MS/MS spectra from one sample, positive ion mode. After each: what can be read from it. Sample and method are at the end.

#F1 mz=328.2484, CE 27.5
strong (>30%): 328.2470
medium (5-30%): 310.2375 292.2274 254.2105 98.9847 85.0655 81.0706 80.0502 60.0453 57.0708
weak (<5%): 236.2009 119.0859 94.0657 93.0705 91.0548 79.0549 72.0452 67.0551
Mass differences fit 2 H2O to 292.2274. Fragments with one fitting formula: 119.0859 C9H11+, 94.0657 C6H8N+, 93.0705 C7H9+, 91.0548 C7H7+, 85.0655 C5H9O+, 81.0706 C6H9+, 80.0502 C5H6N+, 79.0549 C6H7+.

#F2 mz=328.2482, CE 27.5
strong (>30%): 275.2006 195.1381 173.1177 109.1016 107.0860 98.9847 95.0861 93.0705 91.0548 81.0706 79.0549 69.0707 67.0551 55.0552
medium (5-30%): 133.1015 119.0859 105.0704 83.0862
C18H34NO4+; most likely C18H30O4 as [M+NH4]+. No structure assigned. Estimated probability 0.88.
Assigned peaks: 55.0552 = C4H7+; 67.0551 = C5H7+; 69.0707 = C5H9+; 79.0549 = C6H7+; 81.0706 = C6H9+; 83.0862 = C6H11+; 91.0548 = C7H7+; 93.0705 = C7H9+; 95.0861 = C7H11+; 105.0704 = C8H9+; 107.0860 = C8H11+; 109.1016 = C8H13+; 119.0859 = C9H11+; 133.1015 = C10H13+; 173.1177 = C9H17O3+; 195.1381 = C12H19O2+; 275.2006 = C18H27O2+ (loss of 2 H2O + NH3)

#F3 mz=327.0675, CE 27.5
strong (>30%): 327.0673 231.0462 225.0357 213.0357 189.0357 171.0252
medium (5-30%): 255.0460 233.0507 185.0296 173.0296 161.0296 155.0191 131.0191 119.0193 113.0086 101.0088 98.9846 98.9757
Not annotated.

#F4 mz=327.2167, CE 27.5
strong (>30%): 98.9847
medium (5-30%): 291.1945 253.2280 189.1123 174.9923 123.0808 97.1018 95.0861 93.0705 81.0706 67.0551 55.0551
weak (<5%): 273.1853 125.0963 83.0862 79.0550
C18H31O5+; most likely C18H30O5 as [M+H]+. No structure assigned. Much of the strong signal is not assigned to this ion.

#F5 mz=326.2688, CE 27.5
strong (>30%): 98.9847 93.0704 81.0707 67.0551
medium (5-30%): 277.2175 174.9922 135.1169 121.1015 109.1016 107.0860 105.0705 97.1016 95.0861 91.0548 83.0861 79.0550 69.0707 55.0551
Composition C19H36NO3+; not identified further. Estimated probability 0.96.
Assigned peaks: 55.0551 = C4H7+; 67.0551 = C5H7+; 69.0707 = C5H9+; 79.0550 = C6H7+; 81.0707 = C6H9+; 83.0861 = C6H11+; 91.0548 = C7H7+; 93.0704 = C7H9+; 95.0861 = C7H11+; 97.1016 = C7H13+; 105.0705 = C8H9+; 107.0860 = C8H11+; 109.1016 = C8H13+; 121.1015 = C9H13+; 135.1169 = C10H15+; 277.2175 = C18H29O2+ (loss of CH7NO)

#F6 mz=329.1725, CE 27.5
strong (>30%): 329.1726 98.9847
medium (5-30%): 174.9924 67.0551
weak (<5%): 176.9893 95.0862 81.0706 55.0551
Tentative formulas, best first: C13H30O7P+, score 0.27.

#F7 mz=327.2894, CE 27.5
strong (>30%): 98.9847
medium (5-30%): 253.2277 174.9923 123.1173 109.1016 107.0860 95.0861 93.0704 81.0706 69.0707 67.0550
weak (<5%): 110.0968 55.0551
C20H39O3+; most likely C20H38O3 as [M+H]+. No structure assigned. Much of the strong signal is not assigned to this ion.

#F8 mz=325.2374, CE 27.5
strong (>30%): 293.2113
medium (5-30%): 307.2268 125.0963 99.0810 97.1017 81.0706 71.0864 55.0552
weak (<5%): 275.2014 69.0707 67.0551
Tentatively the lipid FA 18:3;O2 methyl ester (C19H32O4, [M+H]+). Estimated probability 0.67.
Assigned peaks: 55.0552 = C4H7+; 67.0551 = C5H7+; 69.0707 = C5H9+; 71.0864 = C5H11+; 81.0706 = C6H9+; 97.1017 = C7H13+; 99.0810 = C6H11O+; 125.0963 = C8H13O+; 275.2014 = C18H27O2+ (loss of CH6O2); 293.2113 = C18H29O3+ (loss of CH4O); 307.2268 = C19H31O3+ (loss of H2O)

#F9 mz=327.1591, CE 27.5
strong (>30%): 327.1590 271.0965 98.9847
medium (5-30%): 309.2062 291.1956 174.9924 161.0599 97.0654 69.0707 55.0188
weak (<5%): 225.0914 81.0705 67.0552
C20H23O4+; most likely C20H22O4 as [M+H]+. No structure assigned. Estimated probability 0.79.
Assigned peaks: 55.0188 = C3H3O+; 67.0552 = C5H7+; 69.0707 = C5H9+; 81.0705 = C6H9+; 97.0654 = C6H9O+; 161.0599 = C10H9O2+; 225.0914 = C15H13O2+; 271.0965 = C16H15O4+ (loss of C4H8); 327.1590 = precursor

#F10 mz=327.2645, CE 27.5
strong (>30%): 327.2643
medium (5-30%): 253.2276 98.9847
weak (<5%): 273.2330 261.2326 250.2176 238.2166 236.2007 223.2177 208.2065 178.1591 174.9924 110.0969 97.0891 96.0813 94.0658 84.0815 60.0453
C18H35N2O3+; most likely C18H34N2O3 as [M+H]+. No structure assigned. Estimated probability 0.83.
Possible structures for C18H34N2O3 [M+H]+ (probability): 0.17 OCC1NC(CCCCCCCCC2=NCCCC2)C(O)C1O (in silico); 0.83 other
Assigned peaks: 60.0453 = C2H6NO+; 84.0815 = C5H10N+; 94.0658 = C6H8N+; 96.0813 = C6H10N+; 110.0969 = C7H12N+; 178.1591 = C12H20N+; 208.2065 = C14H26N+; 223.2177 = C14H27N2+; 236.2007 = C15H26NO+ (loss of C3H9NO2); 238.2166 = C15H28NO+ (loss of C3H7NO2); 250.2176 = C16H28NO+ (loss of C2H7NO2); 253.2276 = C15H29N2O+ (loss of C3H6O2); 261.2326 = C17H29N2+ (loss of CH6O3); 273.2330 = C18H29N2+ (loss of 3 H2O); 327.2643 = precursor

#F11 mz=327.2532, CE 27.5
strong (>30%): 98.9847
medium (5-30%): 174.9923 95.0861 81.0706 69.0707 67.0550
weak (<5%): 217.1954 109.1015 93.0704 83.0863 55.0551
Composition C19H35O4+; not identified further. Much of the strong signal is not assigned to this ion.

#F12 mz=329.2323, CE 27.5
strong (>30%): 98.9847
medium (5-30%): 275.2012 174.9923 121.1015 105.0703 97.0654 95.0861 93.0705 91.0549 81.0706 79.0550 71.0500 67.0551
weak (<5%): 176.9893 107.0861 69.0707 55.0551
Best ion formula, uncertain: C18H33O5+. Much of the strong signal is not assigned to this ion.

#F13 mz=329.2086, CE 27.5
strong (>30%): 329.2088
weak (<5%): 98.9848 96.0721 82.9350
Best ion formula, uncertain: C19H30NaO3+. Estimated probability 0.54.
Possible structures for C19H30O3 [M+Na]+ (probability): 0.41 Oxandrolone, CC12COC(=O)CC1CCC1C2CCC2(C)C1CCC2(C)O; 0.59 other

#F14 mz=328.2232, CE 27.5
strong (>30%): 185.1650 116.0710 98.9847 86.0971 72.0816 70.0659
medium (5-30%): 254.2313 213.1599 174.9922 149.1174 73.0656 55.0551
Tentatively Leu-Val-Pro, CC(C)CC(N)C(=O)NC(C(=O)N1CCCC1C(=O)O)C(C)C or a related isomer (C16H29N3O4, [M+H]+). Likely class: Carboxylic acids and derivatives. Estimated probability 0.51.
Possible structures for C16H29N3O4 [M+H]+ (probability): 0.05 Val-Ile-Pro, CCC(C)C(NC(=O)C(N)C(C)C)C(=O)N1CCCC1C(=O)O; 0.05 Val-Leu-Pro, CC(C)CC(NC(=O)C(N)C(C)C)C(=O)N1CCCC1C(=O)O; 0.04 Ile-Val-Pro, CCC(C)C(N)C(=O)NC(C(=O)N1CCCC1C(=O)O)C(C)C; 0.03 Leu-Val-Pro, CC(C)CC(N)C(=O)NC(C(=O)N1CCCC1C(=O)O)C(C)C; 0.83 other
Assigned peaks: 55.0551 = C4H7+; 70.0659 = C4H8N+; 72.0816 = C4H10N+; 73.0656 = C4H9O+; 86.0971 = C5H12N+; 116.0710 = C5H10NO2+; 149.1174 = C7H17O3+; 185.1650 = C10H21N2O+; 213.1599 = C11H21N2O2+

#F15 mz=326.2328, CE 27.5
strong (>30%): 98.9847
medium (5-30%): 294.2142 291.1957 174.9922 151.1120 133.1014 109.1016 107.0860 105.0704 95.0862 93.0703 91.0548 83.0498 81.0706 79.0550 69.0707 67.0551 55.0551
C18H32NO4+; most likely C18H28O4 as [M+NH4]+. No structure assigned. Estimated probability 0.80.
Assigned peaks: 55.0551 = C4H7+; 67.0551 = C5H7+; 69.0707 = C5H9+; 79.0550 = C6H7+; 81.0706 = C6H9+; 83.0498 = C5H7O+; 91.0548 = C7H7+; 93.0703 = C7H9+; 95.0862 = C7H11+; 105.0704 = C8H9+; 107.0860 = C8H11+; 109.1016 = C8H13+; 133.1014 = C10H13+; 151.1120 = C10H15O+; 291.1957 = C18H27O3+ (loss of H2O + NH3)

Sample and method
Study organism: Broussonetia papyrifera
Mass spectrometer: Q Exactive
Title: Reference metabolome of Broussonetia papyrifera, several tissues, redundant spectra removed
